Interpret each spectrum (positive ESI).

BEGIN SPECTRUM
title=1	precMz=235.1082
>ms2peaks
91.054  11 C7H7+,
103.054  15 C8H7+,
105.070  8 C8H9+,
119.073  8,
120.081  100 C8H10N+,
121.084  9,
132.079  8,
135.029  23,
147.044  8 C9H7O2+,
153.041  27,
162.090  8,
188.056  8,
190.075  11,
190.123  8
END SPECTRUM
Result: Ion formula probably C12H15N2O3+. The call may need more than this one scan. tR 69 s.
Chance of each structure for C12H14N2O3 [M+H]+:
CYCLO(-PHE-SER), O=C1NC(Cc2ccccc2)C(=O)NC1CO (27%)
6-benzyl-3-hydroxy-3-methylpiperazine-2,5-dione, CC1(O)NC(=O)C(Cc2ccccc2)NC1=O (4%)
none of these (69%)

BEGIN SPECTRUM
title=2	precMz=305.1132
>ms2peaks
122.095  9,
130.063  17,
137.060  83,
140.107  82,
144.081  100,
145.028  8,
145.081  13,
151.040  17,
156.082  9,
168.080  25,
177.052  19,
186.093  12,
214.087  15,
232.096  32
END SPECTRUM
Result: Ranked ion formulas (unconfirmed): C15H17N2O5+ 0.49. Fragments with one fitting formula: 156.082 C11H10N+, 144.081 C10H10N+, 140.107 C8H14NO+. tR 129 s.

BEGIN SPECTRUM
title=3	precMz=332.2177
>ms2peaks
86.097  43 C5H12N+,
105.033  18 C7H5O+,
125.052  7,
144.082  5 C10H10N+,
149.061  100 C9H9O2+,
150.062  7,
156.082  5 C11H10N+,
162.032  13 C9H6O3+•,
163.037  11,
176.095  5,
194.119  13,
199.180  14,
212.127  5,
272.153  10
END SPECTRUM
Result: Likely formula C15H29N3O5 ([M+H]+, ion C15H30N3O5+). This scan alone may not settle the call. tR 56 s.

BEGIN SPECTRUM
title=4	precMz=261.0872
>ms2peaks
115.055  4 C9H7+,
118.066  2,
142.065  22 C10H8N+,
143.068  3,
145.076  5 C9H9N2+,
170.060  100 C11H8NO+,
171.063  8,
188.071  33 C11H10NO2+,
189.072  3
END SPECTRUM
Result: [M+H]+ of C13H12N2O4; best candidate, uncertain: O=C(O)C1Cc2c([nH]c3ccccc23)C(C(=O)O)N1. tR 86 s.
Chance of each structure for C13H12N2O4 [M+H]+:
O=C(O)C1Cc2c([nH]c3ccccc23)C(C(=O)O)N1 (59%)
none of these (41%)

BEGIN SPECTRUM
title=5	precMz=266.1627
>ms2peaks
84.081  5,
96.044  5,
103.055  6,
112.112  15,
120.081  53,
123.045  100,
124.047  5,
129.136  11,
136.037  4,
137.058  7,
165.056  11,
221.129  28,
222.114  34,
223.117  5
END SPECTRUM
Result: Fragments with one fitting formula: 120.081 C8H10N+, 112.112 C7H14N+, 84.081 C5H10N+. Commonly read as 120.081 (phenylalanine immonium), though other structures fit. tR 110 s.

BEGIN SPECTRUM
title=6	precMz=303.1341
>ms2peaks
105.035  5,
137.060  35 C8H9O2+,
138.018  5 C6H4NO3+,
144.079  15,
170.098  15,
195.091  100 C13H11N2+,
196.096  18,
206.085  9,
207.091  13,
224.096  8,
225.099  10,
285.124  38 C16H17N2O3+,
286.125  8,
303.138  6 C16H19N2O4+ precursor
END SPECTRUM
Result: Ion formula probably C16H19N2O4+. tR 140 s.

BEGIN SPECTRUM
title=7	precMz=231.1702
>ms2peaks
69.071  4,
70.066  21,
71.050  2,
72.082  100 C4H10N+,
73.084  3,
84.045  3,
86.097  69 C5H12N+,
87.101  3,
116.071  59 C5H10NO2+,
117.073  3,
132.102  13 C6H14NO2+,
183.114  3
END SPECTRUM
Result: Tentatively H-Ile-Val-OH, CCC(C)C(N)C(=O)NC(C(=O)O)C(C)C or a related isomer (C11H22N2O3, [M+H]+). Likely class: Carboxylic acids and derivatives. This scan alone may not settle the call. tR 54 s.
Chance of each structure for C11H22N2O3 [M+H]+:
H-Ile-Val-OH, CCC(C)C(N)C(=O)NC(C(=O)O)C(C)C (10%)
Leucylvaline, CC(C)CC(N)C(=O)NC(C(=O)O)C(C)C (8%)
none of these (82%)

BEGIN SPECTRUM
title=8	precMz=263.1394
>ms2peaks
70.066  20 C4H8N+,
89.038  5 C7H5+,
117.035  14,
120.081  8 C8H10N+,
121.029  65 C7H5O2+,
126.085  6,
135.045  6 C8H7O2+,
136.061  7,
145.029  7 C9H5O2+,
147.049  5,
149.061  23,
163.037  18,
177.056  100 C10H9O3+,
178.057  12
END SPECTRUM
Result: Likely formula C14H18N2O3 ([M+H]+, ion C14H19N2O3+). tR 80 s.
Chance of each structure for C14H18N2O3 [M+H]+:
COc1ccc(C=CC(=O)N2CCNCC2)cc1O (19%)
none of these (81%)

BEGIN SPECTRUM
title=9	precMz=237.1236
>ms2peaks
103.054  10 C8H7+,
105.071  7 C8H9+,
117.057  4,
120.081  100 C8H10N+,
121.087  8,
130.066  7 C9H8N+,
131.046  7 C4H7N2O3+,
132.080  47,
133.084  7,
135.034  4,
166.085  13,
175.063  4,
192.096  13,
193.076  4
END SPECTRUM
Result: Likely formula C12H16N2O3 ([M+H]+, ion C12H17N2O3+). This scan alone may not settle the call. tR 59 s.

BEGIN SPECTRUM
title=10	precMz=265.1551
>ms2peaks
91.053  4 C7H7+,
103.054  10 C8H7+,
116.071  21 C5H10NO2+,
117.032  6,
117.072  4,
120.081  100 C8H10N+,
121.085  8,
123.043  4,
145.029  42 C9H5O2+,
146.036  5,
149.060  6 C9H9O2+,
163.040  6 C9H7O3+,
177.054  51 C10H9O3+,
178.058  5
END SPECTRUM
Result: [M+H]+ of C14H20N2O3; probably Phenylalanylvaline, CC(C)C(NC(=O)C(N)Cc1ccccc1)C(=O)O or a near isomer. Likely class: Carboxylic acids and derivatives. tR 135 s.
Chance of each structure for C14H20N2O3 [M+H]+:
Phenylalanylvaline, CC(C)C(NC(=O)C(N)Cc1ccccc1)C(=O)O (49%)
none of these (51%)

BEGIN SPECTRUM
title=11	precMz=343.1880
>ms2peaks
130.065  73 C9H8N+,
132.082  13,
136.076  10 C8H10NO+,
144.081  28 C10H10N+,
153.066  29 C7H9N2O2+,
155.081  77 C7H11N2O2+,
170.061  20 C11H8NO+,
171.092  11 C11H11N2+,
207.078  35,
256.145  10 C15H18N3O+,
284.139  100,
285.141  13,
326.164  15,
343.189  63 C17H23N6O2+ precursor
END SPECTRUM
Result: Tentatively NC(N)=NCCCC1NC(=O)C(Cc2c[nH]c3ccccc23)NC1=O or a related isomer (C17H22N6O2, [M+H]+). tR 66 s.
Chance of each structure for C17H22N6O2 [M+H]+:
NC(N)=NCCCC1NC(=O)C(Cc2c[nH]c3ccccc23)NC1=O (52%)
none of these (48%)

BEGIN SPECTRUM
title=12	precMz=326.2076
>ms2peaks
70.066  21 C4H8N+,
86.097  11 C5H12N+,
110.071  10 C5H8N3+,
116.071  28 C5H10NO2+,
130.065  15 C9H8N+,
159.093  6 C10H11N2+,
167.092  7,
170.060  5 C11H8NO+,
183.149  7 C10H19N2O+,
195.088  13,
211.144  5 C11H19N2O2+,
213.123  100 C10H17N2O3+,
214.126  6,
324.143  8
END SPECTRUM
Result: Tentatively Ile-Pro-Pro, CCC(C)C(N)C(=O)N1CCCC1C(=O)N1CCCC1C(=O)O or a related isomer (C16H27N3O4, [M+H]+). Likely class: Polypeptides. tR 65 s.
Chance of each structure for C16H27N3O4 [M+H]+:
Ile-Pro-Pro, CCC(C)C(N)C(=O)N1CCCC1C(=O)N1CCCC1C(=O)O (34%)
Leu-Pro-Pro, CC(C)CC(N)C(=O)N1CCCC1C(=O)N1CCCC1C(=O)O (30%)
none of these (36%)

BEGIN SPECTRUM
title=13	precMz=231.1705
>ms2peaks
69.071  2,
70.066  18 C4H8N+,
72.082  41 C4H10N+,
84.045  31 C4H6NO+,
86.097  89 C5H12N+,
87.102  5,
116.071  100 C5H10NO2+,
117.071  5 C9H9+,
118.085  6,
132.102  4,
138.093  7,
183.114  8
END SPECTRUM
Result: Likely formula C11H22N2O3 ([M+H]+, ion C11H23N2O3+). Likely class: Carboxylic acids and derivatives. This scan alone may not settle the call. tR 58 s.

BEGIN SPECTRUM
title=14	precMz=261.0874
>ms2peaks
89.040  4,
91.056  9,
117.034  28 C8H5O+,
120.082  13 C8H10N+,
134.036  5,
142.066  15 C10H8N+,
145.028  100 C9H5O2+,
145.077  5 C9H9N2+,
149.060  23 C9H9O2+,
170.060  72 C11H8NO+,
171.062  6,
175.088  7 C10H11N2O+,
177.055  91 C10H9O3+,
188.071  18 C11H10NO2+
END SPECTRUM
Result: Likely formula C13H12N2O4 ([M+H]+, ion C13H13N2O4+). tR 122 s.
Chance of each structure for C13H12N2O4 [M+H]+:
COc1cc(C=CC(=O)Nc2cnoc2)ccc1O (in silico) (9%)
COc1cc(C=CC(=O)Nc2ccon2)ccc1O (in silico) (8%)
none of these (83%)

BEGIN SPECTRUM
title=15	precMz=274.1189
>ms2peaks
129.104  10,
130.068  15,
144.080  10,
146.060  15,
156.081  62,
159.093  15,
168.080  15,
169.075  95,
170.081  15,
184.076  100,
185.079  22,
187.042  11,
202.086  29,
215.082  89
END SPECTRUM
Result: Fragments with one fitting formula: 156.081 C11H10N+, 144.080 C10H10N+. tR 96 s.

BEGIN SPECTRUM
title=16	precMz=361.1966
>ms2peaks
144.082  13 C10H10N+,
156.082  23 C11H10N+,
158.096  10 C11H12N+,
164.107  10 C10H14NO+,
170.063  11,
182.119  11,
184.074  10 C9H12O4+•,
186.113  16 C9H16NO3+,
188.070  15,
200.129  100 C10H18NO3+,
202.087  10,
218.140  18,
307.164  23,
325.173  11
END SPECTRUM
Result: Composition C16H29N2O7+; not identified further. This scan alone may not settle the call. tR 87 s.

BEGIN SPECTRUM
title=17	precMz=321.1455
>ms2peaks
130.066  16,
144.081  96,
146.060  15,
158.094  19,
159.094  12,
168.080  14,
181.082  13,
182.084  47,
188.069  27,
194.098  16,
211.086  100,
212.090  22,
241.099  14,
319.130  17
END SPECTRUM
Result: Fragments with one fitting formula: 144.081 C10H10N+, 130.066 C9H8N+. Commonly read as 130.066 (indole methylene), though other structures fit. tR 100 s.

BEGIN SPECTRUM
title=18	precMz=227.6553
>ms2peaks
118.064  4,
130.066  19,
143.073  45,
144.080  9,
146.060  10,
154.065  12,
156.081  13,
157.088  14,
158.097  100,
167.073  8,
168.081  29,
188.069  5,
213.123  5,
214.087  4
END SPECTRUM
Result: Unknown. tR 113 s.

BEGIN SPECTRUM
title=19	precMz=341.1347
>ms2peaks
120.082  3,
130.063  9,
136.075  16 C8H10NO+,
155.082  9 C7H11N2O2+,
161.071  5 C9H9N2O+,
163.085  6,
177.058  3,
189.067  15 C10H9N2O2+,
191.082  11 C10H11N2O2+,
207.077  100 C10H11N2O3+,
208.080  9,
245.153  3,
284.140  13,
323.123  10 C15H19N2O6+
END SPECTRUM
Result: Likely formula C15H20N2O7 ([M+H]+, ion C15H21N2O7+). tR 59 s.
Chance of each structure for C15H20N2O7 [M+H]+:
Cc1cc2[nH]c(=O)c(=O)n(CC(O)C(O)C(O)CO)c2cc1CO (in silico) (14%)
none of these (86%)

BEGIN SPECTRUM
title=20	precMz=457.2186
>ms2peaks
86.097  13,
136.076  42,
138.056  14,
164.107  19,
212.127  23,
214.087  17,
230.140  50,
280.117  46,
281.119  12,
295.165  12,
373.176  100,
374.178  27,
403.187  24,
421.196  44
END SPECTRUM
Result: Mass differences fit 3 H2O to 403.187, C6H10O5 to 295.165. Fragments with one fitting formula: 164.107 C10H14NO+. tR 80 s.

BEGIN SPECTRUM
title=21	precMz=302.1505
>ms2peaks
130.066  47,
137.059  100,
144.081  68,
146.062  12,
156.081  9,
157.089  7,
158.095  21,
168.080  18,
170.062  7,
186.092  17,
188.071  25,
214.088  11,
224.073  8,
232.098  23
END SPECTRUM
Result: Ranked ion formulas (unconfirmed): C16H20N3O3+ 0.63. Top candidate: [M+H]+ of C16H19N3O3. Assuming C16H20N3O3+: assigned ions: 188.071 C11H10NO2+, 186.092 C12H12NO+, 168.080 C12H10N+, 156.081 C11H10N+, 144.081 C10H10N+, 130.066 C9H8N+. tR 129 s.

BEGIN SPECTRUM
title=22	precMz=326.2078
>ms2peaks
70.067  14,
86.098  6 C5H12N+,
98.061  4,
116.070  30 C5H10NO2+,
129.056  3,
163.039  7 C9H7O3+,
183.151  7,
211.144  6 C11H19N2O2+,
213.123  100 C10H17N2O3+,
214.128  10,
215.129  3
END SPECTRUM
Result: Tentatively Ile-Pro-Pro, CCC(C)C(N)C(=O)N1CCCC1C(=O)N1CCCC1C(=O)O or a related isomer (C16H27N3O4, [M+H]+). Likely class: Polypeptides. tR 79 s.
Chance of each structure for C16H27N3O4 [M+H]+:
Ile-Pro-Pro, CCC(C)C(N)C(=O)N1CCCC1C(=O)N1CCCC1C(=O)O (34%)
Leu-Pro-Pro, CC(C)CC(N)C(=O)N1CCCC1C(=O)N1CCCC1C(=O)O (30%)
none of these (36%)

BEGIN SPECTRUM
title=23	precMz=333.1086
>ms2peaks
105.034  15 C7H5O+,
149.060  100 C9H9O2+,
150.064  14,
169.077  33 C11H9N2+,
197.071  15 C12H9N2O+,
213.066  12 C12H9N2O2+,
223.086  17,
239.085  12,
251.081  12 C15H11N2O2+,
269.091  12 C12H15NO6+•,
287.103  34 C15H15N2O4+,
315.095  15,
331.130  18,
333.110  16 C16H17N2O6+ precursor
END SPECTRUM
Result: Ion formula probably C16H17N2O6+. tR 141 s.

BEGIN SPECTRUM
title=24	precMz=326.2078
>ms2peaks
70.066  11 C4H8N+,
86.098  13 C5H12N+,
98.061  4 C5H8NO+,
116.071  28 C5H10NO2+,
120.081  3,
126.054  3,
163.038  8,
183.149  11,
211.143  3,
213.124  100 C10H17N2O3+,
214.125  9,
294.161  2
END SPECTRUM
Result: Tentatively Ile-Pro-Pro, CCC(C)C(N)C(=O)N1CCCC1C(=O)N1CCCC1C(=O)O or a related isomer (C16H27N3O4, [M+H]+). Likely class: Polypeptides. tR 77 s.
Chance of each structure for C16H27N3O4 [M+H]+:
Ile-Pro-Pro, CCC(C)C(N)C(=O)N1CCCC1C(=O)N1CCCC1C(=O)O (34%)
Leu-Pro-Pro, CC(C)CC(N)C(=O)N1CCCC1C(=O)N1CCCC1C(=O)O (30%)
none of these (36%)

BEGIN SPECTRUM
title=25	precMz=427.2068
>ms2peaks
120.081  47 C8H10N+,
145.027  13,
171.081  12 C12H11O+,
177.054  100,
198.092  33 C13H12NO+,
213.125  11,
231.112  10,
264.124  36 C14H18NO4+,
265.146  29 C18H19NO+•,
297.161  12 C18H21N2O2+,
343.166  87 C19H23N2O4+,
344.171  22,
373.178  11 C20H25N2O5+,
391.185  30
END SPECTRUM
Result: Likely formula C20H30N2O8 ([M+H]+, ion C20H31N2O8+). This scan alone may not settle the call. tR 117 s.
Chance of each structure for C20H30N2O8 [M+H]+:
COc1cc(C=CC(=O)NCCCCNCC(=O)C(O)C(O)C(O)CO)ccc1O (in silico) (17%)
none of these (83%)

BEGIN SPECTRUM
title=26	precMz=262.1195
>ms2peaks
103.055  4,
115.054  4 C9H7+,
118.065  2,
120.081  34 C8H10N+,
142.065  24 C10H8N+,
144.080  3,
145.077  6 C9H9N2+,
146.061  3,
160.075  3,
170.060  100 C11H8NO+,
170.096  3,
171.063  14,
188.070  29 C11H10NO2+,
189.074  4
END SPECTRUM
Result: Likely formula C13H15N3O3 ([M+H]+, ion C13H16N3O3+). Likely class: Carboxylic acids and derivatives. tR 105 s.
Chance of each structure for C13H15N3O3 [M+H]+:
Glycyl-tryptophan, NCC(=O)NC(Cc1c[nH]c2ccccc12)C(=O)O (49%)
none of these (51%)

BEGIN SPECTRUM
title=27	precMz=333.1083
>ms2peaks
105.034  23 C7H5O+,
149.060  100 C9H9O2+,
150.066  10,
169.077  11 C11H9N2+,
170.061  9 C11H8NO+,
181.078  7,
188.069  16,
213.065  7,
227.082  7 C13H11N2O2+,
251.087  7,
287.103  29 C15H15N2O4+,
315.099  8 C16H15N2O5+,
331.131  10,
333.107  10 C16H17N2O6+ precursor
END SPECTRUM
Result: Ion formula probably C16H17N2O6+. tR 143 s.

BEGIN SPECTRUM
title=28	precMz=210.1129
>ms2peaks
95.052  5,
96.046  100 C5H6NO+,
97.046  7,
105.035  33 C7H5O+,
106.037  5,
149.061  33 C9H9O2+,
150.061  6,
210.112  45 C11H16NO3+ precursor
END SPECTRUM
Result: Ion formula probably C11H16NO3+. The call may need more than this one scan. tR 100 s.
Chance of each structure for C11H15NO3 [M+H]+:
N,N-bis(2-hydroxyethyl)benzamide, O=C(c1ccccc1)N(CCO)CCO (13%)
none of these (87%)

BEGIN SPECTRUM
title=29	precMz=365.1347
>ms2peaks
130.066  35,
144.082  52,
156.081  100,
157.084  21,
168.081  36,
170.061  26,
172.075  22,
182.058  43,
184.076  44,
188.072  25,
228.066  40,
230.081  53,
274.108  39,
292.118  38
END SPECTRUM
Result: Fragments with one fitting formula: 156.081 C11H10N+. tR 91 s.

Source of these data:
Source given for the study: food metagenome
Mass spectrometer: maXis
Preparation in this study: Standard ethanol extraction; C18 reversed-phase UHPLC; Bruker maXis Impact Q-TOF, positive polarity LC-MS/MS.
This injection: extract: ethanol; method: C18 RP-UHPLC, positive mode, maXis Impact; material: grape
Project: GFOP - Food - Plate12 fruit vegetable
MassIVE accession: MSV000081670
